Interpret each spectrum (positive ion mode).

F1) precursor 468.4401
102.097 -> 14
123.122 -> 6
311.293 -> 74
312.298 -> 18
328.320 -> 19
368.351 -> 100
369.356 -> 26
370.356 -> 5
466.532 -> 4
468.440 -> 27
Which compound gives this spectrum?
The ion is C29H58NO3+. A better scan would help confirm this. It comes off at 7.3 min.

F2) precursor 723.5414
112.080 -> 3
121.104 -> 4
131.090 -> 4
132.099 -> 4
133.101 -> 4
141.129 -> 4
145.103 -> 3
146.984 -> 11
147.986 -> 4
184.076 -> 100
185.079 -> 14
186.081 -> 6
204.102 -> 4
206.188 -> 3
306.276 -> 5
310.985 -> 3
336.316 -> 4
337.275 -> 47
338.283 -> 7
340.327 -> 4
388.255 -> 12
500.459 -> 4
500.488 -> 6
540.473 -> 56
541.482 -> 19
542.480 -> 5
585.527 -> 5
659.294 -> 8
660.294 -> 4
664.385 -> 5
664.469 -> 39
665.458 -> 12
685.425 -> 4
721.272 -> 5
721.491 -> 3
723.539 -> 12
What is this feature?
Best ion formula, uncertain: C41H76N2O6P+. It comes off at 7.6 min.
Peaks: m/z 146.984 C4H4O4P+; m/z 184.076 C12H10NO+; m/z 337.275 C21H37O3+; m/z 338.283 C17H41NO3P+; m/z 500.488 C34H62NO+; m/z 664.469 C38H67NO6P+ loss of C3H9N

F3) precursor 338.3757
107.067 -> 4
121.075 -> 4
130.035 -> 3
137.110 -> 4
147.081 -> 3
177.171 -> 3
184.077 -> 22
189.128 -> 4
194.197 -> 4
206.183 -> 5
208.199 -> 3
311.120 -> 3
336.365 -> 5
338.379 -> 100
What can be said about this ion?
Best ion formula, uncertain: C23H48N+. A better scan would help confirm this. It comes off at 7.6 min.

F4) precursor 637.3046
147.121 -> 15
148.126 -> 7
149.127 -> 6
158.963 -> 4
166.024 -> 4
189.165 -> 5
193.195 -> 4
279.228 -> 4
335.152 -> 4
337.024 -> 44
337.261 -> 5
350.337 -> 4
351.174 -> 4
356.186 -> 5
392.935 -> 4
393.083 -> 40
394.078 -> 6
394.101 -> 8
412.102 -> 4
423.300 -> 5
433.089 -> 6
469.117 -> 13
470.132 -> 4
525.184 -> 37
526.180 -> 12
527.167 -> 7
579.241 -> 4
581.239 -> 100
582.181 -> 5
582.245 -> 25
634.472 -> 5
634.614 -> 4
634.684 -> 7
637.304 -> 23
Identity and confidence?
No confident formula. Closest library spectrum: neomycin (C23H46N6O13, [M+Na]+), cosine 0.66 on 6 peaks; too weak to name it. It comes off at 7.6 min.

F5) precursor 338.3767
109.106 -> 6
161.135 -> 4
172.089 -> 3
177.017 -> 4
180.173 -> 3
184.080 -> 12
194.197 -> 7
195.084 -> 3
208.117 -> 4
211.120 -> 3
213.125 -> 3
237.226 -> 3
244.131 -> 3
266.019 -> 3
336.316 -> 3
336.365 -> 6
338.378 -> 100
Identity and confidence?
Best ion formula, uncertain: C23H48N+. A better scan would help confirm this. It comes off at 7.6 min.

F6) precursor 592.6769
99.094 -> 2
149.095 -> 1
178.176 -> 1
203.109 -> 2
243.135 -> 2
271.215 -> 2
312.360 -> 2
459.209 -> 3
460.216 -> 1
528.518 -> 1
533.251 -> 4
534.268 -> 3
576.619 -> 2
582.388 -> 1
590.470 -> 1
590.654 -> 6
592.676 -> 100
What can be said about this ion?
Best ion formula, uncertain: C41H86N+. A better scan would help confirm this. It comes off at 7.6 min.

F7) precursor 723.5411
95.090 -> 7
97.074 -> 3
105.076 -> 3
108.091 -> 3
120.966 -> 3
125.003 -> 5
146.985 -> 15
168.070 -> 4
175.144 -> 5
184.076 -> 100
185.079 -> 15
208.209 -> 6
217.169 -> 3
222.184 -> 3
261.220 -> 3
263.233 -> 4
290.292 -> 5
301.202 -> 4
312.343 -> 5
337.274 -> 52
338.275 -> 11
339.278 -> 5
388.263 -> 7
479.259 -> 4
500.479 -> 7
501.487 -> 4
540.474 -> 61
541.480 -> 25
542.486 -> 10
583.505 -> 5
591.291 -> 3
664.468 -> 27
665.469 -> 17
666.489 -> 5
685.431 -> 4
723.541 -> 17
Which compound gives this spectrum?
Ion C41H76N2O6P+, likely [M+H]+ of C41H75N2O6P; structure open. It comes off at 7.7 min.
Peaks: m/z 146.985 C4H4O4P+; m/z 263.233 C13H31N2O3+; m/z 665.469 C37H66N2O6P+ loss of C4H10; m/z 666.489 C38H69NO6P+ loss of C3H7N; m/z 723.541 C41H76N2O6P+ (precursor)

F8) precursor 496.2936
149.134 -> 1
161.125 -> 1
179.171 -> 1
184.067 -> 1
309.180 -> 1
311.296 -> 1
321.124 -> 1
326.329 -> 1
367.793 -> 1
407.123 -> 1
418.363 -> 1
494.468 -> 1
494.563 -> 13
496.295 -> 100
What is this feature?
Best ion formula, uncertain: C28H44NNaO3P+. This ion alone may not settle the call. It comes off at 7.8 min.

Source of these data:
Species: Trachymyrmex septentrionalis
MS platform: impact
Extract: dichloromethane-methanol 2:1
Material: ant
Treatment: Trichoderma sp. JKS1884
Project: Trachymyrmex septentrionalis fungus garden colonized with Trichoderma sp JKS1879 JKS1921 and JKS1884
